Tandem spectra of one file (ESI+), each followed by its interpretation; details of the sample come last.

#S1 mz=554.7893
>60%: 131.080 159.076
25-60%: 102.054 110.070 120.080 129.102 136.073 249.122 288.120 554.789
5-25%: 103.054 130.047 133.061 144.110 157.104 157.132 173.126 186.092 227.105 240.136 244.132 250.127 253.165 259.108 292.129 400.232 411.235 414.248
By mass alone: 131.080 C5H11N2O2+, 103.054 C8H7+, 102.054 C4H8NO2+. Formula: undetermined. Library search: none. Eluted at 2.6 min.

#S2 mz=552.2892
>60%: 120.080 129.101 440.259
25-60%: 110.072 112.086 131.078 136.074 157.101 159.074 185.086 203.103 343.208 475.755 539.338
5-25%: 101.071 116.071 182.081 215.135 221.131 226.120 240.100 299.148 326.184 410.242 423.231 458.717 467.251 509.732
By mass alone: 157.101 C12H13+, 116.071 C5H10NO2+, 112.086 C5H10N3+, 101.071 C4H9N2O+. Formula: undetermined. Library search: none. Eluted at 2.7 min.

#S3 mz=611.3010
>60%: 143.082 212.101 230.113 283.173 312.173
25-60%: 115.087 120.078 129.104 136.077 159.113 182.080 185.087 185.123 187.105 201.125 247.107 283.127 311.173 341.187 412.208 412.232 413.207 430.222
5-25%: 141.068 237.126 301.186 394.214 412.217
By mass alone: 115.087 C5H11N2O+. Formula: undetermined. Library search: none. Eluted at 2.5 min.

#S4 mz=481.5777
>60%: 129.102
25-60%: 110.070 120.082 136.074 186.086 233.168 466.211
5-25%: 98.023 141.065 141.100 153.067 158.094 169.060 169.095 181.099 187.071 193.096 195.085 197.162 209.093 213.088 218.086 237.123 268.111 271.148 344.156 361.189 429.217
By mass alone: 141.065 C6H9N2O2+. Formula: undetermined. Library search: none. Eluted at 2.7 min.

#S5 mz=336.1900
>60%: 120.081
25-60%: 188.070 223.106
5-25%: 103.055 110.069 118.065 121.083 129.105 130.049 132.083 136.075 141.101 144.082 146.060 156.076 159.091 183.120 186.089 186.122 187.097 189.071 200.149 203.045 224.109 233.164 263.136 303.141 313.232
By mass alone: 159.091 C10H11N2+, 156.076 C6H10N3O2+, 130.049 C5H8NO3+, 118.065 C8H8N+, 103.055 C8H7+. Formula: undetermined. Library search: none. Eluted at 2.6 min.

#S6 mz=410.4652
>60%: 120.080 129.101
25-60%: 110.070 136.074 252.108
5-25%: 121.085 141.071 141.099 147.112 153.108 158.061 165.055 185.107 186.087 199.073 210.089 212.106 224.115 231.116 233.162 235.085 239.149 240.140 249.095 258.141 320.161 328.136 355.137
By mass alone: 147.112 C6H15N2O2+. Formula: undetermined. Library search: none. Eluted at 2.7 min.

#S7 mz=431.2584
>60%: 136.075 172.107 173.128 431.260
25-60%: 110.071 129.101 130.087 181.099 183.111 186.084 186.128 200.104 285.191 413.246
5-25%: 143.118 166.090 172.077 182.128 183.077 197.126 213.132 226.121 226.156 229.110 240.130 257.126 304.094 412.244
Neutral losses: H2O to 413.246. By mass alone: 143.118 C7H15N2O+, 130.087 C6H12NO2+. Formula: undetermined. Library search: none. Eluted at 2.7 min.

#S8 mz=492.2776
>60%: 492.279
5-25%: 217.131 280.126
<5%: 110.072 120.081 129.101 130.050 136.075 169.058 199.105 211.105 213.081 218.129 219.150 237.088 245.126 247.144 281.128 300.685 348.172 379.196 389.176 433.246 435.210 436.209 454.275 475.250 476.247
Neutral losses: NH3 to 475.250. By mass alone: 130.050 C5H8NO3+. Formula: undetermined. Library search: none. Eluted at 2.6 min.

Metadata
Source: Mus musculus
MS platform: maXis
Preparation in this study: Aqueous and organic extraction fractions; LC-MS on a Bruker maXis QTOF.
Extract: aqueous
Study: Mouse dataset
Keywords: Mouse
